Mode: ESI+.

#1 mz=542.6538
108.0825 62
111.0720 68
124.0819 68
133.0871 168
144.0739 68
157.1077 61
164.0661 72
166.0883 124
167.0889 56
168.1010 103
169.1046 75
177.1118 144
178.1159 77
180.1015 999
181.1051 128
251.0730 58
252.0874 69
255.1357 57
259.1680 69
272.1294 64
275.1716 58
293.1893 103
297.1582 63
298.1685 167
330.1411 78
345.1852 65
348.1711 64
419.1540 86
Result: Low-mass fragments fit 108.0825 C7H10N+. No formula scored well. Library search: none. tR 5.6 min.

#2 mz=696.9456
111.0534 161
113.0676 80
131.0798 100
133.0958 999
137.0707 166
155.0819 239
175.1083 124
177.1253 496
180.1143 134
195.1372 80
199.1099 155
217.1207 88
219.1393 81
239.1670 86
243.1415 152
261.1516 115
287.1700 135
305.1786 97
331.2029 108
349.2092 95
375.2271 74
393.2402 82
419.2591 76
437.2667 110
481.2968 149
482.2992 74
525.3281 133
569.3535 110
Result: Low-mass fragments fit 133.0958 C5H13N2O2+, 131.0798 C5H11N2O2+. No formula scored well. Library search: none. tR 5.0 min.

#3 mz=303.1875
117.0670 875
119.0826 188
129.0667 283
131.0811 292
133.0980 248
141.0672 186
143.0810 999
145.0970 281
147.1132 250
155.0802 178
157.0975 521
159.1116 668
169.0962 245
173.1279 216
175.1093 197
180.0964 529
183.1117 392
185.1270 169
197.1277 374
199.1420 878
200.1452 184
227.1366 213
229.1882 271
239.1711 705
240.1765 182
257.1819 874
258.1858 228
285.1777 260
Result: Precursor loses H2O to 285.1777, CH2O2 to 257.1819, CH2O2 + H2O to 239.1711, C2H2O3 to 229.1882. No formula scored well. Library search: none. tR 5.5 min.

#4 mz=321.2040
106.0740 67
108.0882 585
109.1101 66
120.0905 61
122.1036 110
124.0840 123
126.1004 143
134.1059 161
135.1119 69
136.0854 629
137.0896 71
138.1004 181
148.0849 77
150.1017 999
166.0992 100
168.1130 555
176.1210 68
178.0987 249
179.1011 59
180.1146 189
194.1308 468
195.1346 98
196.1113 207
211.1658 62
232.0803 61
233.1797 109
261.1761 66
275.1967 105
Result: Precursor loses CH2O2 to 275.1967. No formula scored well. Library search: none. tR 5.1 min.

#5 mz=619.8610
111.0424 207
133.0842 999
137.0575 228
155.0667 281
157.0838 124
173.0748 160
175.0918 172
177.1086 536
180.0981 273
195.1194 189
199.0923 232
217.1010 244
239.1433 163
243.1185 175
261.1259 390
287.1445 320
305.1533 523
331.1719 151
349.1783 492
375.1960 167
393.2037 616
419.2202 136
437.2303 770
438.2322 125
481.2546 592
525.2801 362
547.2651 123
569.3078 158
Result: Reads as inorganic or metal-containing ion. A better scan would help confirm this. tR 4.9 min.

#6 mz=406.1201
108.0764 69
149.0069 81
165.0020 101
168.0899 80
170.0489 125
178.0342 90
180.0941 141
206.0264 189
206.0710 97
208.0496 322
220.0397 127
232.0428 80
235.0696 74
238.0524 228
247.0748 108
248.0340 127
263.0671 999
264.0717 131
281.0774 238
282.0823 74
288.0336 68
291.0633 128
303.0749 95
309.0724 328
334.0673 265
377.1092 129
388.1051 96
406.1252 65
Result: [M+H]+ of C19H17F2N3O5; best candidate, uncertain: Cabotegravir, CC1COC2Cn3cc(C(=O)NCc4ccc(F)cc4F)c(=O)c(O)c3C(=O)N12. tR 6.0 min.
Peak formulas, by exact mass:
- 281.0774: C18H11F2O+ (loss of CH7N3O4)
- 334.0673: C15H10F2N3O4+ (loss of C4H8O)
- 406.1252: precursor
Ranked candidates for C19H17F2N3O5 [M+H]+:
- 58% Cabotegravir, CC1COC2Cn3cc(C(=O)NCc4ccc(F)cc4F)c(=O)c(O)c3C(=O)N12
- 42% not listed

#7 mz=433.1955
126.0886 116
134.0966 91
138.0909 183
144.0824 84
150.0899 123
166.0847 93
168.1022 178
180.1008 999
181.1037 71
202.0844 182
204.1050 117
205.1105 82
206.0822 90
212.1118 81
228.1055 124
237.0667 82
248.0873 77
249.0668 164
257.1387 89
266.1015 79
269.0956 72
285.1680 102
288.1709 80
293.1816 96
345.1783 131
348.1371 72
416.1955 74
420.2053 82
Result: [M+H]+ of C21H23F3N6O; best candidate, uncertain: Vofopitant, COc1ccc(-n2nnnc2C(F)(F)F)cc1CNC1CCCNC1c1ccccc1. A better scan would help confirm this. tR 5.6 min.
Peak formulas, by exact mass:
- 138.0909: C8H12NO+
- 166.0847: C7H11F3N+
- 202.0844: C10H11F3N+
- 205.1105: C10H13N4O+
- 206.0822: C9H9FN5+
- 212.1118: C6H13F3N5+
- 249.0668: C10H7F2N6+ (loss of C11H17FO)
- 257.1387: C14H17N4O+ (loss of C7H7F3N2)
- 266.1015: C14H12N5O+ (loss of C7H12F3N)
- 293.1816: C17H23F2N2+ (loss of C4HFN4O)
Ranked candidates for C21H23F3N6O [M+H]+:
- 52% Vofopitant, COc1ccc(-n2nnnc2C(F)(F)F)cc1CNC1CCCNC1c1ccccc1
- 48% not listed

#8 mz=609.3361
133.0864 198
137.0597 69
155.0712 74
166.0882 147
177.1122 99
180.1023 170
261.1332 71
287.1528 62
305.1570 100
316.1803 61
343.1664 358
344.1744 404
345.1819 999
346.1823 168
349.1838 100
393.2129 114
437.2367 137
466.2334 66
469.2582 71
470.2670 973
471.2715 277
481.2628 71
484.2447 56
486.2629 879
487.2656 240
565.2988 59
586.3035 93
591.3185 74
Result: Ion formula probably C33H45N4O7+. tR 4.8 min.
Peak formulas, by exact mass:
- 137.0597: C8H9O2+
- 155.0712: C8H11O3+
- 166.0882: C9H12NO2+
- 180.1023: C10H14NO2+
- 316.1803: C21H22N3+
- 469.2582: C28H37O6+ (loss of C5H8N4O)
- 565.2988: C31H41N4O6+ (loss of C2H4O)
- 591.3185: C33H43N4O6+ (loss of H2O)

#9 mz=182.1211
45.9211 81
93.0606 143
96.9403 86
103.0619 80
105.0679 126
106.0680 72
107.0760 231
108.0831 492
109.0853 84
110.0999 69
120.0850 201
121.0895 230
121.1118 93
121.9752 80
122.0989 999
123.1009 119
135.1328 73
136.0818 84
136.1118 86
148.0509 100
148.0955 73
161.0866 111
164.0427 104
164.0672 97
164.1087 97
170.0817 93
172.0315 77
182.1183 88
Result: Precursor loses C2H4O2 to 122.0989. No formula scored well. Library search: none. tR 5.7 min.

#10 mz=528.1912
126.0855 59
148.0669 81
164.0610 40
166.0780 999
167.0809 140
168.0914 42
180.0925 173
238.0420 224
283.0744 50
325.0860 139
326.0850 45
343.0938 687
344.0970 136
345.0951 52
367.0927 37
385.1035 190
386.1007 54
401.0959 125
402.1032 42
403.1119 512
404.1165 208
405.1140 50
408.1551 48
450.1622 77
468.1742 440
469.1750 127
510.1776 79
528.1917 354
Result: Precursor loses C2H4O2 to 468.1742. Tentative formulas, best first: C33H26N3O4+ (94% of fragment height). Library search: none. tR 6.1 min.

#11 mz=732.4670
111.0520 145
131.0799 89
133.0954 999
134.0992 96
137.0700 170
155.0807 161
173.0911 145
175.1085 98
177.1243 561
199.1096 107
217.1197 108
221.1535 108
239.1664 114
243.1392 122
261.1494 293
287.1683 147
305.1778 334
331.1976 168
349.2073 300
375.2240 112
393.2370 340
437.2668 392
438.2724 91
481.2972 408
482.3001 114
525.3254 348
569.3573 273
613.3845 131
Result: Low-mass fragments fit 133.0954 C5H13N2O2+, 131.0799 C5H11N2O2+. No formula scored well. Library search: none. tR 5.1 min.

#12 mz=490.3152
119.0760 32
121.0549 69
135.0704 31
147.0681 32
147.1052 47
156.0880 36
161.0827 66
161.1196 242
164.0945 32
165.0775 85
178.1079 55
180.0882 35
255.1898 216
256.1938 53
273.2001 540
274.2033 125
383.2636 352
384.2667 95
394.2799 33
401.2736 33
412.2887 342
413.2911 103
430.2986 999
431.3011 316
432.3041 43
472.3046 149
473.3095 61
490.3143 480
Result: Precursor loses H2O to 472.3046, C2H4O2 to 430.2986. No formula scored well. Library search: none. tR 6.2 min.

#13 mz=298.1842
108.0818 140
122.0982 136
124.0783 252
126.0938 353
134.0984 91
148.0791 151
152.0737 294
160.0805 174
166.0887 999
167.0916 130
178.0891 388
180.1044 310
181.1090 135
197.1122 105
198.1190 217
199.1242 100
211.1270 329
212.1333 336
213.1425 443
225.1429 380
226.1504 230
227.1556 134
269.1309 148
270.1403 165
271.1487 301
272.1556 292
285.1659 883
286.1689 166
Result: Low-mass fragments fit 122.0982 C8H12N+, 108.0818 C7H10N+. No formula scored well. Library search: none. tR 5.3 min.

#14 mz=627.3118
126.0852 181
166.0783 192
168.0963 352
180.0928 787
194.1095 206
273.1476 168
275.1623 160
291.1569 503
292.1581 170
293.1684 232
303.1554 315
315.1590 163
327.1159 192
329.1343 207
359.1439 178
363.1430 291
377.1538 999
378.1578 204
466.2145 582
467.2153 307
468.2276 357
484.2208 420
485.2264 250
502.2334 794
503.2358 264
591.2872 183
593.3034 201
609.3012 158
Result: Precursor loses H2O to 609.3012, 2 H2O to 591.2872. Tentative formulas, best first: C30H47N2O12+ (95% of fragment height). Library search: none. tR 5.9 min.

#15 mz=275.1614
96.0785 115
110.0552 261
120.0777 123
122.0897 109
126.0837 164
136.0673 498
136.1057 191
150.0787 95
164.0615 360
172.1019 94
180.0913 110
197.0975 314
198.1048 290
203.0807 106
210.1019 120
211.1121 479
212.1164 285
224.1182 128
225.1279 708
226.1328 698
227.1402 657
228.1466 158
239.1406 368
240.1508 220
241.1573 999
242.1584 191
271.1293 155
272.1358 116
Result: Precursor loses 2 H2O to 239.1406. No formula scored well. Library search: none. tR 6.0 min.

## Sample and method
Sample origin: Homo sapiens
Acquired on: maXis
Study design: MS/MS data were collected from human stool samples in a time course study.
Method: maXis instrument, MS/MS
Material: stool
Study: Human Stool Study from Human Stool
Tags: Human, Time Course, Stool
